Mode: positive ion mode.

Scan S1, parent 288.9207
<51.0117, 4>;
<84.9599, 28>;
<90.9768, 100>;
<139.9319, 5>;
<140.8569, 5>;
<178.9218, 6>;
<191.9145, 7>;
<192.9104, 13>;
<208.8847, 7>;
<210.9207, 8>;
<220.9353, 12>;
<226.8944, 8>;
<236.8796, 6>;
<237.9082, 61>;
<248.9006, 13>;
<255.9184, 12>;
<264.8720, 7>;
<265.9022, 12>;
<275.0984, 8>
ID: Likely inorganic or metal-containing ion. (p = 0.80). RT 0.2 min.

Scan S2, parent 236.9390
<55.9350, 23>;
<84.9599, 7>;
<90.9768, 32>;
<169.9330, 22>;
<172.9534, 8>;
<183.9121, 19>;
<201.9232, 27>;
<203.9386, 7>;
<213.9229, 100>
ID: Likely inorganic or metal-containing ion. (p = 0.80). RT 0.2 min.

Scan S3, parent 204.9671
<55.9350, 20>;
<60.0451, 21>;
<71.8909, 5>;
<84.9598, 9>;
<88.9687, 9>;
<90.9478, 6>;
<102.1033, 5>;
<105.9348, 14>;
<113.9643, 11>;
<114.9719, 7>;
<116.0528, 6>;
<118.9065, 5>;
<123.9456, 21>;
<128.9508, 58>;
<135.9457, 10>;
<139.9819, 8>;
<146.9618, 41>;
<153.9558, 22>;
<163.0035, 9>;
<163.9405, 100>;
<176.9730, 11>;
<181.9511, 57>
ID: Likely inorganic or metal-containing ion. (p = 0.80). RT 0.2 min.

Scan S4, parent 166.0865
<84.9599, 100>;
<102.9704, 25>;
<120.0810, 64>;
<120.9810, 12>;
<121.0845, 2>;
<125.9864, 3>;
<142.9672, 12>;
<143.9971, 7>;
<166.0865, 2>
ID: Mass differences fit CH2O2 to 120.0810. Composition C9H12NO2+; not identified further. Some main peaks are unassigned, so the spectrum may be mixed. RT 0.2 min.

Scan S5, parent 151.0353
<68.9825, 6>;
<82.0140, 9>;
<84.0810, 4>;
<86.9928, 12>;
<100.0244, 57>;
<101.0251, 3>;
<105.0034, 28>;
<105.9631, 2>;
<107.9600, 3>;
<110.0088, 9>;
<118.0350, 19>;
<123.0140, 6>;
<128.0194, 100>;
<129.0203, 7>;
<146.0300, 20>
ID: Probably not a sample metabolite as such: magnesium adduct ion, MgC5H7N2O2+. (p = 0.79). RT 0.2 min.

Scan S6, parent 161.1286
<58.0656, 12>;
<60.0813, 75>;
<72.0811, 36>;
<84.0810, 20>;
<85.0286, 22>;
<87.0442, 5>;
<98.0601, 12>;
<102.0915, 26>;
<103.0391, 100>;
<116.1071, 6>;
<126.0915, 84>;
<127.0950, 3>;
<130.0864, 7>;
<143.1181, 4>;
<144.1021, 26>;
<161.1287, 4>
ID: Mass differences fit NH3 to 144.1021, H2O + NH3 to 126.0915. Assigned ions: 144.1021 C7H14NO2+, 126.0915 C7H12NO+, 102.0915 C5H12NO+, 85.0286 C4H5O2+, 72.0811 C4H10N+, 60.0813 C3H10N+. Ion formula probably C7H17N2O2+. (p = 0.59). RT 0.2 min.

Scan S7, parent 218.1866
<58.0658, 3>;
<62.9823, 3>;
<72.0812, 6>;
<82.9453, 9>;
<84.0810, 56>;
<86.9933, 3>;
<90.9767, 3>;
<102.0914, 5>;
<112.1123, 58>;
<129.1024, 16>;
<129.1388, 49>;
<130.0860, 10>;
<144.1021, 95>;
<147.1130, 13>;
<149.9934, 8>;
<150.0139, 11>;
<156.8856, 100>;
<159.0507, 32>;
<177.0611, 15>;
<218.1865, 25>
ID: Peaks explained: 144.1021 C7H14NO2+, 129.1388 C7H17N2+, 112.1123 C7H14N+, 84.0810 C5H10N+. C10H24N3O2+; most likely C10H23N3O2 as [M+H]+. No structure assigned. (p = 0.75). RT 0.2 min.
Structure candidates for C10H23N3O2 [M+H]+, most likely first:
0.38 Spermic acid 1, NCCCNCCCCNCCC(=O)O
0.05 3-hydroxypropionyl spermidine, NCCCNCCCCNC(=O)CCO
0.57 something else

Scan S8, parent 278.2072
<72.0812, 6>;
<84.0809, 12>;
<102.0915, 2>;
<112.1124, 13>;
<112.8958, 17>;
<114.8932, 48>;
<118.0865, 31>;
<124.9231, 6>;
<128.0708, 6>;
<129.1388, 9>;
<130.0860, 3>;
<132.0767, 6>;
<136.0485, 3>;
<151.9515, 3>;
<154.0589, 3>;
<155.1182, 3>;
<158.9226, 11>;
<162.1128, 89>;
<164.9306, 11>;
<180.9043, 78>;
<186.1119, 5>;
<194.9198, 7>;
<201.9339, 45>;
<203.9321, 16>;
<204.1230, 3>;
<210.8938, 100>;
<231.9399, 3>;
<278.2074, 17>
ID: Composition C12H28N3O4+; not identified further. A better scan would help confirm this. Some main peaks are unassigned, so the spectrum may be mixed. RT 0.2 min.

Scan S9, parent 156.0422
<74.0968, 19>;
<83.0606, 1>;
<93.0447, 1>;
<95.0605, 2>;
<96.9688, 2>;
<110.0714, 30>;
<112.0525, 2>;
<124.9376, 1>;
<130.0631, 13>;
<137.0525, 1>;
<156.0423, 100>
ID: Likely inorganic or metal-containing ion. A better scan would help confirm this. (p = 0.78). RT 0.2 min.

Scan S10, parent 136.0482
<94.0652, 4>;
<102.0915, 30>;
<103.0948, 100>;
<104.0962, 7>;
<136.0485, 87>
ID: Ion formula probably C4H7N3NaO+. Another ion of the same compound would help confirm this. RT 0.2 min.

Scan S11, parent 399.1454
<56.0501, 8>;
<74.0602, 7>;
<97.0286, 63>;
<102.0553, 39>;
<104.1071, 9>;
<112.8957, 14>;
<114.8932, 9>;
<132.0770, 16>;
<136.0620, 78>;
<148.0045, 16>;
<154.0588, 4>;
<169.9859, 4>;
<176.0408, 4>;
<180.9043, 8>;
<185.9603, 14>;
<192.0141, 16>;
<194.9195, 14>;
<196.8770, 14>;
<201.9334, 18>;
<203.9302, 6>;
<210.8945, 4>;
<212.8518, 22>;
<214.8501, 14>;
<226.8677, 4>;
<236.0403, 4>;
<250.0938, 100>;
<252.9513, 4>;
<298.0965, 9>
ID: C15H23N6O5S+; most likely C15H23N6O5S as [M]+. No structure assigned. (p = 0.88). RT 0.2 min.
Structure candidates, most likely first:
0.30 S-adenosyl-L-methionine, C[S+](CCC(N)C(=O)O)CC1OC(n2cnc3c(N)ncnc32)C(O)C1O as [M+H]+
0.05 C[S+](CCC(N)C(=O)O)C(O)C1OC(n2cnc3c(N)ncnc32)CC1O as [M]+
0.65 something else

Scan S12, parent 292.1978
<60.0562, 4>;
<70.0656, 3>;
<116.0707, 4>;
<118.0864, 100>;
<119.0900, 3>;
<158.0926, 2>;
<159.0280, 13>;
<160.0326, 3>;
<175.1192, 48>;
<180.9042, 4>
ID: Ion formula probably C11H26N5O4+. Another ion of the same compound would help confirm this. (p = 0.56). RT 0.3 min.

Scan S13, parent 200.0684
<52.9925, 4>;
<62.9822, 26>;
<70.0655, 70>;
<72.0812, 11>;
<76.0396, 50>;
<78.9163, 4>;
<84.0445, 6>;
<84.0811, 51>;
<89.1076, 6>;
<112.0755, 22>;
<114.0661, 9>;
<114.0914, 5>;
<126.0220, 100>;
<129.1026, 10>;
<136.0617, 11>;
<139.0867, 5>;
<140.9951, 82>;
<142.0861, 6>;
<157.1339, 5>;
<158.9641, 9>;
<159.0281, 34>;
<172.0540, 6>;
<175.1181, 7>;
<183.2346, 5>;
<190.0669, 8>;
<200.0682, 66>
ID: Mass differences fit C3H9N to 140.9951. Composition C7H15KNO3+; not identified further. Another ion of the same compound would help confirm this. (p = 0.94). RT 0.3 min.

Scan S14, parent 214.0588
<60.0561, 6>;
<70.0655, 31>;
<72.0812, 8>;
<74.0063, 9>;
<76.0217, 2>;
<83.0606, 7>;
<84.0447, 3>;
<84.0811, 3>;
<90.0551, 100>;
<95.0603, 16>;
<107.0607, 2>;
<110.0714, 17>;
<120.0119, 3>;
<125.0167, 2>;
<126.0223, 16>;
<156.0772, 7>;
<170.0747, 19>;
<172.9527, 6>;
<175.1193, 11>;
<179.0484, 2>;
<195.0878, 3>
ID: Ion formula probably C6H13KN3O3+. A better scan would help confirm this. (p = 0.74). RT 0.3 min.
Structure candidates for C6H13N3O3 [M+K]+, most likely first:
0.18 Citrulline, NC(=O)NCCCC(N)C(=O)O
0.82 something else

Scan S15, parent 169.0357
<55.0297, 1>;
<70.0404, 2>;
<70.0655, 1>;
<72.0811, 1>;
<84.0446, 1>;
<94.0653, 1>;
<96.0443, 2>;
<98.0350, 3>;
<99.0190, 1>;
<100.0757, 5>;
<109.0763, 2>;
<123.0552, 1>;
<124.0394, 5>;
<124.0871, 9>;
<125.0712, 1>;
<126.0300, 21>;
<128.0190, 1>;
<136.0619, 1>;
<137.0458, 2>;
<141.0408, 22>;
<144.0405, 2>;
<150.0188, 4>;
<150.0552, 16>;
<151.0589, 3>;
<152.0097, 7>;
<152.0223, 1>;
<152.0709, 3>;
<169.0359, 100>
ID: Mass differences fit NH3 to 152.0097, CO to 141.0408, HNCO to 126.0300. Fragment formulas: 141.0408 C4H5N4O2+, 126.0300 C4H4N3O2+, 98.0350 C3H4N3O+. [M+H]+ of C5H4N4O3; best candidate, uncertain: Uric acid, O=c1[nH]c(=O)c2[nH]c(O)nc2[nH]1. (p = 0.60). RT 0.3 min.
Structure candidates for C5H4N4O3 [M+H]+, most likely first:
0.60 Uric acid, O=c1[nH]c(=O)c2[nH]c(O)nc2[nH]1
0.12 2,4-dihydro-1H-pyrazolo[4,3-d]pyrimidine-3,5,7-trione, O=c1[nH]c(=O)c2[nH][nH]c(=O)c2[nH]1
0.04 3-hydroxy-7,9-dihydropurine-2,8-dione, O=c1[nH]c2cnc(=O)n(O)c2[nH]1
0.03 (2,4,6-trioxo-1,3-diazinan-5-yl)cyanamide, N#CNC1C(=O)NC(=O)NC1=O
0.21 something else

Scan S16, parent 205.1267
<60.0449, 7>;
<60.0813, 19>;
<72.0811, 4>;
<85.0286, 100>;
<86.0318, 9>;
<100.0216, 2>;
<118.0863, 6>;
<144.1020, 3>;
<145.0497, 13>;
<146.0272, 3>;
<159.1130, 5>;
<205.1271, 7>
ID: Composition C9H18NO4+; not identified further. Class: Carboxylic acids and derivatives. What was isolated is the M+1 isotope of that ion. (p = 0.98). RT 0.3 min.

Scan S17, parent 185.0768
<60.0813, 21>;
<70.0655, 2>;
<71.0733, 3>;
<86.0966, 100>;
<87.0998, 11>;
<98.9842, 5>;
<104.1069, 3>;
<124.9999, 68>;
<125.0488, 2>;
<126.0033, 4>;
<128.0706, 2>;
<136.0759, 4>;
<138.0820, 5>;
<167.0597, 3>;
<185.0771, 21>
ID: Composition C5H15NO4P+; not identified further. What was isolated is the M+1 isotope of that ion. (p = 0.98). RT 0.3 min.

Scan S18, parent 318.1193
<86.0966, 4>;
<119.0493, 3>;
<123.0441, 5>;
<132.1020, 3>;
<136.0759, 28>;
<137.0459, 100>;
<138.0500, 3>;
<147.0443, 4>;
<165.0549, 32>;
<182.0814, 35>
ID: Ranked ion formulas (unconfirmed): C14H16N5O4+ (88% of fragment height); C14H24NO3S2+ (90% of fragment height). The first would be C14H15N5O4 as [M+H]+. Under C14H16N5O4+: peaks explained: 182.0814 C9H12NO3+, 165.0549 C9H9O3+, 137.0459 C5H5N4O+. RT 0.3 min.

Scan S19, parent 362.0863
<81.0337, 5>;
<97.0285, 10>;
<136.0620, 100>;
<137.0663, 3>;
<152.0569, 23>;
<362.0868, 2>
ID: Ion formula probably C11H17N5O7P+. (p = 0.57). RT 0.3 min.
Structure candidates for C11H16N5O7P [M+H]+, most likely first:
0.30 COP(=O)(O)OC1C(CO)OC(n2cnc3c(N)ncnc32)C1O
0.03 COP(=O)(O)OCC1OC(n2cnc3c(N)ncnc32)C(O)C1O
0.67 something else
